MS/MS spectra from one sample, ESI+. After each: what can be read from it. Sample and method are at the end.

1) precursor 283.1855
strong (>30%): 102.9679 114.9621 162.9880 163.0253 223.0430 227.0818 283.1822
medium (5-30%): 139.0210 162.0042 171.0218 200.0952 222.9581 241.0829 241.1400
Mass differences fit C3H6 to 241.1400. Eluted at 11.6 min.

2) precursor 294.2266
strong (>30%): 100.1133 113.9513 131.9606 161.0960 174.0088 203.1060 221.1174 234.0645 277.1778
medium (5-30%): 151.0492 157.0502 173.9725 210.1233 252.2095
Not annotated. Eluted at 12.8 min.

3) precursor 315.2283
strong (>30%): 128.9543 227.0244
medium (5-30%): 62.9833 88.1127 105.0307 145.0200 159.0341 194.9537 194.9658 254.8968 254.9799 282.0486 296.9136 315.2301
Low-mass fragments fit 88.1127 C5H14N+. Eluted at 14.9 min.

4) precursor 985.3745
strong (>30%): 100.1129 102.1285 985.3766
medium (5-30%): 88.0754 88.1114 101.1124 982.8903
Low-mass fragments fit 102.1285 C6H16N+, 100.1129 C6H14N+, 88.1114 C5H14N+, 88.0754 C4H10NO+. Eluted at 10.4 min.

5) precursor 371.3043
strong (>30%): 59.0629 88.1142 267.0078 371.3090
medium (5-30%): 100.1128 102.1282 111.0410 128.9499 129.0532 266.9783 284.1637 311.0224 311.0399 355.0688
Low-mass fragments fit 102.1282 C6H16N+, 100.1128 C6H14N+. Eluted at 16.0 min.

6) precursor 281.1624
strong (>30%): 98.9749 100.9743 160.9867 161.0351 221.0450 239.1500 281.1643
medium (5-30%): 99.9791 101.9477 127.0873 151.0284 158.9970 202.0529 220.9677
Low-mass fragments fit 127.0873 C6H11N2O+. Eluted at 13.6 min.

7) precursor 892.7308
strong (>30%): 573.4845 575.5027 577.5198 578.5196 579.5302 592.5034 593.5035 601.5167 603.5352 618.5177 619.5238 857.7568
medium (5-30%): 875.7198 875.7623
Composition C57H96NO6+; not identified further. The selected precursor is its M+2 isotope peak. Eluted at 9.5 min.

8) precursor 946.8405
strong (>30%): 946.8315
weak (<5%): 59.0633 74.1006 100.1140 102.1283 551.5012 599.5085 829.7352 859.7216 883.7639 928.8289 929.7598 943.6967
Mass differences fit H2O to 928.8289. Low-mass fragments fit 102.1283 C6H16N+. Eluted at 9.2 min.

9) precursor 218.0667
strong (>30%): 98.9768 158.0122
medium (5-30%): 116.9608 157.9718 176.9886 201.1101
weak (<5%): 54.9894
Likely calcium adduct ion: CaC5H17NO4Na+. Confidence 0.55. Eluted at 16.3 min.

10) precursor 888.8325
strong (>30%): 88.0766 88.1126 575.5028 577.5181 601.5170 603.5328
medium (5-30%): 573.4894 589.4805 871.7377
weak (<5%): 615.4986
Low-mass fragments fit 88.1126 C5H14N+, 88.0766 C4H10NO+. Eluted at 9.9 min.

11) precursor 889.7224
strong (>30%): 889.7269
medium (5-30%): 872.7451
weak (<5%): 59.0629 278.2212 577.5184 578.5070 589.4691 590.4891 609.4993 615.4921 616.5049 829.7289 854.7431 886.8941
Best ion formula, uncertain: C56H98NaO6+. This ion alone may not settle the call. Eluted at 10.1 min.

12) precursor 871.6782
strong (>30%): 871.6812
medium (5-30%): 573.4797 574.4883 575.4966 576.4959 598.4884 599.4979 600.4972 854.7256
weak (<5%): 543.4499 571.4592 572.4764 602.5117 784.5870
Composition C55H92NaO6+; not identified further. This ion alone may not settle the call. Eluted at 9.7 min.

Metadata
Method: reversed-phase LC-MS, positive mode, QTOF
Run type: pooled QC
Data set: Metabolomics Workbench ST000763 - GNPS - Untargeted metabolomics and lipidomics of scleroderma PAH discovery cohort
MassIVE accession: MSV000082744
